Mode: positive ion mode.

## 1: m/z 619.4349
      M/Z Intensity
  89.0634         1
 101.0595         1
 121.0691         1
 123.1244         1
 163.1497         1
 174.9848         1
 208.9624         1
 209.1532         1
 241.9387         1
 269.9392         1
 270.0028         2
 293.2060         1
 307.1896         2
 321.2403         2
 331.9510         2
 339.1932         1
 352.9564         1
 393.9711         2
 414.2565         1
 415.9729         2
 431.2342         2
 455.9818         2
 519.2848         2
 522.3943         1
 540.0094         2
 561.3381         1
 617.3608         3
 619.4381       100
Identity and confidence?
Ion formula probably C31H64NaO10+. Another ion of the same compound would help confirm this. Retention 6.6 min.

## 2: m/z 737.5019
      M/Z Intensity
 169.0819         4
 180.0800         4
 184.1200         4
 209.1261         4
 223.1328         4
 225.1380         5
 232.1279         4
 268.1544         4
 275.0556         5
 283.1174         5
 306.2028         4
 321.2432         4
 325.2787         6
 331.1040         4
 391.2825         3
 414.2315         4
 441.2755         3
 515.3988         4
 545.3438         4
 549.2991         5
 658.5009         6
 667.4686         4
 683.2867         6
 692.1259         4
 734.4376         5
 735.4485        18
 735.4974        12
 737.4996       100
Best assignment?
Ion formula probably C36H74NaO13+. Another ion of the same compound would help confirm this. Retention 6.6 min.

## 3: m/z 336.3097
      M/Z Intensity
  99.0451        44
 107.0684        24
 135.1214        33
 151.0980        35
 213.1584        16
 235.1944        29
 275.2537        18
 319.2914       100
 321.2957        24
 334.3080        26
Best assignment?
The ion is C18H42NO4+. A better scan would help confirm this. Much of the strong signal is not assigned to this ion. Retention 6.7 min.

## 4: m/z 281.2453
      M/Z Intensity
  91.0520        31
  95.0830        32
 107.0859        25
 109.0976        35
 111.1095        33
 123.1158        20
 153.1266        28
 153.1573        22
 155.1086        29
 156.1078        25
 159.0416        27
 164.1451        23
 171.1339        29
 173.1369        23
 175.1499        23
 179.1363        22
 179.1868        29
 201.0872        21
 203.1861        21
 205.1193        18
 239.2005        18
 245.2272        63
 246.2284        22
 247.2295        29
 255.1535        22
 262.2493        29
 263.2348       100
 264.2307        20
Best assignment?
Ion formula probably C18H33O2+. Much of the strong signal is not assigned to this ion. Retention 6.8 min.

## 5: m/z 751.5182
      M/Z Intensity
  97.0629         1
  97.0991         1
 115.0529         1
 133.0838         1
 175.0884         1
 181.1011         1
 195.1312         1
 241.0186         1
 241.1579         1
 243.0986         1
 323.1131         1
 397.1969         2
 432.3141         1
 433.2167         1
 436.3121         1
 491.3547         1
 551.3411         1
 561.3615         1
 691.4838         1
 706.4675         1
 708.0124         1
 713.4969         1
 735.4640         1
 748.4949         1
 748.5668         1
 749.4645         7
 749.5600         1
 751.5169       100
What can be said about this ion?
Ion formula probably C37H76NaO13+. Another ion of the same compound would help confirm this. Retention 6.9 min.

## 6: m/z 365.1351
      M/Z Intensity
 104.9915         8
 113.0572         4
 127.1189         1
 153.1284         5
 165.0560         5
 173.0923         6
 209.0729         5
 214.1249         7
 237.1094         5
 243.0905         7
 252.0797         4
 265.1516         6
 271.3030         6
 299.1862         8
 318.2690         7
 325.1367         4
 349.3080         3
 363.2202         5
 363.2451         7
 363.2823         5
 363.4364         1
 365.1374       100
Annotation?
Ion formula probably C20H22NaO5+. Another ion of the same compound would help confirm this. Retention 7.2 min.

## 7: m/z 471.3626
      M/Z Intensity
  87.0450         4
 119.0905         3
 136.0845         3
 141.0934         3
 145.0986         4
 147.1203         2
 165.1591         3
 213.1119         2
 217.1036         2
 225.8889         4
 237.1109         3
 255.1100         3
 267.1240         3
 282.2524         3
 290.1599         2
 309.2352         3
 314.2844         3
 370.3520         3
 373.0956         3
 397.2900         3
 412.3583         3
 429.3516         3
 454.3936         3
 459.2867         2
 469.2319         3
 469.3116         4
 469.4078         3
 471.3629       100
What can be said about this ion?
Ion formula probably C25H52NaO6+. Another ion of the same compound would help confirm this. Retention 7.5 min.

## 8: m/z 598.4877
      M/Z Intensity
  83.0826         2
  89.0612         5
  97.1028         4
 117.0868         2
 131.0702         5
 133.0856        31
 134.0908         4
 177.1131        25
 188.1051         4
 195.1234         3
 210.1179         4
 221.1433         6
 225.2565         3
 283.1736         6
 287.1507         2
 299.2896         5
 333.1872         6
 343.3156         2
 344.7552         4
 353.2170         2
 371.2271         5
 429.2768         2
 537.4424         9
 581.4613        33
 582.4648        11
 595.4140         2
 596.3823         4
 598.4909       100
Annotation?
C31H68NO9+; most likely C31H64O9 as [M+NH4]+. No structure assigned. Retention 7.7 min.
Ranked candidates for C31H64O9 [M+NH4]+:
- CCCCCCCCCCCCCCCOCCOCCOCCOCCOCCOCCOCCOCCO: 51%
- not listed: 49%
Peaks:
- m/z 131.0702 C6H11O3+
- m/z 195.1234 C8H19O5+
- m/z 225.2565 C16H33+
- m/z 283.1736 C12H27O7+
- m/z 371.2271 C16H35O9+
- m/z 581.4613 C31H65O9+ (NH3 lost)
- m/z 598.4909 precursor

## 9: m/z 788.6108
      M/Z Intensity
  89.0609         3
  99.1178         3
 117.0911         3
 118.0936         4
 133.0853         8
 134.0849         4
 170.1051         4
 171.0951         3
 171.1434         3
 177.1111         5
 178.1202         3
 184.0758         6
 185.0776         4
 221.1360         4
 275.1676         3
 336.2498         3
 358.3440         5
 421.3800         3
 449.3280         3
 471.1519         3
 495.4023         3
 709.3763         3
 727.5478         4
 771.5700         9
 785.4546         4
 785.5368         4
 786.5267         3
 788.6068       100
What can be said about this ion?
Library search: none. No confident formula. Small ions: 99.1178 C7H15+, 89.0609 C4H9O2+. Commonly read as 89.0609 (polyethylene glycol unit), though other structures fit. Retention 7.9 min.

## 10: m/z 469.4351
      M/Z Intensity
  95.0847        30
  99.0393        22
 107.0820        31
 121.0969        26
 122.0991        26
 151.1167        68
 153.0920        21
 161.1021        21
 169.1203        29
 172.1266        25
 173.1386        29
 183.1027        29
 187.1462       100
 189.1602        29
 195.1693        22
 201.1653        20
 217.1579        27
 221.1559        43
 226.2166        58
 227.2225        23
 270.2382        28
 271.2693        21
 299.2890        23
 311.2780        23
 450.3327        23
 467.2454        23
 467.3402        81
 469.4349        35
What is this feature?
The ion is C28H57N2O3+. A better scan would help confirm this. Much of the strong signal is not assigned to this ion. Retention 7.9 min.

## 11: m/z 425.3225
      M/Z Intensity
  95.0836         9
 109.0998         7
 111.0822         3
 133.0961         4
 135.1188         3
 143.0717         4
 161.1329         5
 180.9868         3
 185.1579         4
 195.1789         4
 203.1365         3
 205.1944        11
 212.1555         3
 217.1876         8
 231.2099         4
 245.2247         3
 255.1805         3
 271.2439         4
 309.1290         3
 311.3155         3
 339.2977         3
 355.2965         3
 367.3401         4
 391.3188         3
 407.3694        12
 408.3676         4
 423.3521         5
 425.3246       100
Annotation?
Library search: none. No confident formula. Small ions: 161.1329 C12H17+, 133.0961 C5H13N2O2+. Retention 8.3 min.

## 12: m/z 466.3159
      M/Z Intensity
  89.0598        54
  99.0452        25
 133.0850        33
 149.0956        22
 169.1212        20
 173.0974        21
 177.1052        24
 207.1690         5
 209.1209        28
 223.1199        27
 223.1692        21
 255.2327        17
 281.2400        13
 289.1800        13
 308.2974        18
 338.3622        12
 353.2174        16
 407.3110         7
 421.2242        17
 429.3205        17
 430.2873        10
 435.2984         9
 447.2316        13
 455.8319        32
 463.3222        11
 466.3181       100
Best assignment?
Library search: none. No confident formula. Small ions: 99.0452 C5H7O2+, 89.0598 C4H9O2+. Commonly read as 89.0598 (polyethylene glycol unit), though other structures fit. Retention 8.4 min.

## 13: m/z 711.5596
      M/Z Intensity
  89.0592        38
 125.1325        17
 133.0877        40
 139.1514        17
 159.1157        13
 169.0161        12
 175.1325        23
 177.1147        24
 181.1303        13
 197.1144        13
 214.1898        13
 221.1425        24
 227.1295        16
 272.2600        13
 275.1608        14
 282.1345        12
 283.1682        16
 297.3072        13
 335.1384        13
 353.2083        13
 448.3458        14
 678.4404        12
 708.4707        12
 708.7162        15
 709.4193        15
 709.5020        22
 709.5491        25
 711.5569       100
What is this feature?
Ion formula probably C38H79O11+. A better scan would help confirm this. Much of the strong signal is not assigned to this ion. Retention 8.5 min.

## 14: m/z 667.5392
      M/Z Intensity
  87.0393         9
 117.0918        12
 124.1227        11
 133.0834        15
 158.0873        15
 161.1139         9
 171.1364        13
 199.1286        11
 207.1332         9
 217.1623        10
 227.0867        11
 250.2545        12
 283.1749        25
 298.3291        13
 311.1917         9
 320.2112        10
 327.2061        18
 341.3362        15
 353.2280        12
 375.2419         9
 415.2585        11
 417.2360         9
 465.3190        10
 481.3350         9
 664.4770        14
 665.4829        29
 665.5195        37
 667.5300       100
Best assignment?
Ion formula probably C36H75O10+. A better scan would help confirm this. Retention 8.5 min.

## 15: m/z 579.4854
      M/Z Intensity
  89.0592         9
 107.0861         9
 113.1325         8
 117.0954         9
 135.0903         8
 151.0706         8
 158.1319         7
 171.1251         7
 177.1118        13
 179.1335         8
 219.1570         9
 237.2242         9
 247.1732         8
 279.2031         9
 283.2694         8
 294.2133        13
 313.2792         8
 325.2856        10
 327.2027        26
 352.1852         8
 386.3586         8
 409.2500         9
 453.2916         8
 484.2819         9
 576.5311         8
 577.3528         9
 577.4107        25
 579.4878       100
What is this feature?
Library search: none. No confident formula. Small ions: 113.1325 C8H17+, 107.0861 C8H11+, 89.0592 C4H9O2+. Commonly read as 89.0592 (polyethylene glycol unit), though other structures fit. Retention 8.6 min.

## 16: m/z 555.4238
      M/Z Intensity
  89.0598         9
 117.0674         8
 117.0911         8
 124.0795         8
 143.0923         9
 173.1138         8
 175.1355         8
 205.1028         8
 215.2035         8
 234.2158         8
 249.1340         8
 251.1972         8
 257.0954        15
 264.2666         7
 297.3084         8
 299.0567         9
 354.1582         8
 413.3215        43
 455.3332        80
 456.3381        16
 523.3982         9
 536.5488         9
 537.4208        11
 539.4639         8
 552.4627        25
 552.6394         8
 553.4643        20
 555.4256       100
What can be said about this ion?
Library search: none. No confident formula. Precursor loses CH4O to 523.3982. Small ions: 89.0598 C4H9O2+. Retention 8.9 min.

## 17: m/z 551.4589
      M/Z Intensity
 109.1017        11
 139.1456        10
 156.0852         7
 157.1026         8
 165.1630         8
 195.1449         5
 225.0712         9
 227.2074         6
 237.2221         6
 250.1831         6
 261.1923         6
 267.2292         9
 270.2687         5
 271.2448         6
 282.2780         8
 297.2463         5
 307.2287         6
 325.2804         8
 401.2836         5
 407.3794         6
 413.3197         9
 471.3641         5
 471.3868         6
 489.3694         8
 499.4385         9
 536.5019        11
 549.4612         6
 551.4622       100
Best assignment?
Ion formula probably C32H64NaO5+. Another ion of the same compound would help confirm this. Retention 8.9 min.

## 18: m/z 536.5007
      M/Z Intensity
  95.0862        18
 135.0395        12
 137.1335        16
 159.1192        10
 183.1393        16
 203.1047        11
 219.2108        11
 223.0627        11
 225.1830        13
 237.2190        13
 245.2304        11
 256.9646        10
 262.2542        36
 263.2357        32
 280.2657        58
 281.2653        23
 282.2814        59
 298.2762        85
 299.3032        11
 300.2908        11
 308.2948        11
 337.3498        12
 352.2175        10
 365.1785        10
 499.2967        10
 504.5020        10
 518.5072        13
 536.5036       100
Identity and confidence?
The ion is C34H66NO3+. A better scan would help confirm this. Retention 9.0 min.

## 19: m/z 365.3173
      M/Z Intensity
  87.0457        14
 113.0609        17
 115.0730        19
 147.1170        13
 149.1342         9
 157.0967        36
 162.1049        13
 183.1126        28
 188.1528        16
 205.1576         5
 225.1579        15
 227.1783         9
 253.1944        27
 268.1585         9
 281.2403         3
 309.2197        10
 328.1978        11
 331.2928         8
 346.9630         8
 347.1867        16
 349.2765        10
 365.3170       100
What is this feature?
Ion formula probably C27H41+. A better scan would help confirm this. Much of the strong signal is not assigned to this ion. Retention 9.2 min.

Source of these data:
Sample origin: Homo sapiens
MS platform: maXis
Preparation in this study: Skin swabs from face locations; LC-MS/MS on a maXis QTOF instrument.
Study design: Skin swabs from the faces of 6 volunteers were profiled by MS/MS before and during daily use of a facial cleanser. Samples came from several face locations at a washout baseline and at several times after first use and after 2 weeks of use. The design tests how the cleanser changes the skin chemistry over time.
Treatment: Colgate facial cleanser
Material: facial skin swab
Time: day 1, 8 hours after first use
Data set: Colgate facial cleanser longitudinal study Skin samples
Tags: Facial cleanser, skin, temporal
Repository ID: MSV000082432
